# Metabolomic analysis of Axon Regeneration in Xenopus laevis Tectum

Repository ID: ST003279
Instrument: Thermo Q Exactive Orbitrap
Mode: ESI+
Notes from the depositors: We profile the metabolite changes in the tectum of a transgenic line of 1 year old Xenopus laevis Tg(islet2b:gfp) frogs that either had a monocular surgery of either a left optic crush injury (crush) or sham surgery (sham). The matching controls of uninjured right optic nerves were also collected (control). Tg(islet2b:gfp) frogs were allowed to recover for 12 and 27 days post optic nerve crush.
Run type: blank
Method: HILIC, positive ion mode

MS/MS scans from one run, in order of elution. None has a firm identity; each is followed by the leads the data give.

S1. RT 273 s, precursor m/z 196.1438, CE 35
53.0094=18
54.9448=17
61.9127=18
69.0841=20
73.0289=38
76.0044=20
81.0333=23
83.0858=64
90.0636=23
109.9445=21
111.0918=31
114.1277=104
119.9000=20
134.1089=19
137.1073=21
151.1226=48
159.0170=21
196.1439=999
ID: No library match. Ranked ion formulas (unconfirmed): C10H18N3O+, score 0.44. Mass differences fit CH3NO to 151.1226. The spectrum may be mixed.

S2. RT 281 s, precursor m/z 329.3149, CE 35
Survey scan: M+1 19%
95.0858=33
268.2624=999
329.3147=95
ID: Ion C19H41N2O2+, likely [M+H]+ of C19H40N2O2; structure open. Likely class: Fatty Acyls.
Structure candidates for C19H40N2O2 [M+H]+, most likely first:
- N,N-dimethyl-3-(tetradecanoylamino)propan-1-amine oxide, CCCCCCCCCCCCCC(=O)NCCC[N+](C)(C)[O-] 0.41
- none of these 0.59

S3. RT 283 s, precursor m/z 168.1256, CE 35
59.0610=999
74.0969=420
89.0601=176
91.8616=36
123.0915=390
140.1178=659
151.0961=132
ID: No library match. Formula: undetermined. The spectrum may be mixed.

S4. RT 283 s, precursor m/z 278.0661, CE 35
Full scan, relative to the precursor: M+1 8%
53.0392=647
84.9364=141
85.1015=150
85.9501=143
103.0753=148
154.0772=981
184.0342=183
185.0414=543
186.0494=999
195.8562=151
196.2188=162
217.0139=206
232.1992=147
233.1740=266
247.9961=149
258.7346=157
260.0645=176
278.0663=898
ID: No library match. Formula: undetermined.

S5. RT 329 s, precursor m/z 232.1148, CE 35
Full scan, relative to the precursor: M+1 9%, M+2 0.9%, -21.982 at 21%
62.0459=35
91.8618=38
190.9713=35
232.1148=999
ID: Ion formula C8H19NNaO5+; adduct and structure open. This ion alone may not settle the call.

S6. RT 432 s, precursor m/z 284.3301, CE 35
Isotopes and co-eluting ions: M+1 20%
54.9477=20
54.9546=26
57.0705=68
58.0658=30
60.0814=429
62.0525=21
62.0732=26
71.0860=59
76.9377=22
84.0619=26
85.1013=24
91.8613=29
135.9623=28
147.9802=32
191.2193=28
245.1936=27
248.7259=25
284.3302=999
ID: Ion formula C19H42N+; adduct and structure open. A better scan would help confirm this.

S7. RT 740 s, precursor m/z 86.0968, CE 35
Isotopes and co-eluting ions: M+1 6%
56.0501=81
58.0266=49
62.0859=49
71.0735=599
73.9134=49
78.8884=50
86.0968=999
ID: Ion formula probably C5H12N+.
Structure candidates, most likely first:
- n,n,n-trimethylethenaminium, C=C[N+](C)(C)C as [M]+ 0.17
- diethyl(methanidylidene)azanium, [CH-]=[N+](CC)CC as [M+H]+ 0.07
- N-ethenyl-N-methylethanamine, C=CN(C)CC as [M+H]+ 0.03
- none of these 0.73

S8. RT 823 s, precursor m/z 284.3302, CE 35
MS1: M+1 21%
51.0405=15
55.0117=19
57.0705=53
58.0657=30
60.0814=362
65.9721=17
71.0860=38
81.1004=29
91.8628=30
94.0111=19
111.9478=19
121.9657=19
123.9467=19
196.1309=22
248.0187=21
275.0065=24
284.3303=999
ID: Ion formula C19H42N+; adduct and structure open. A better scan would help confirm this.
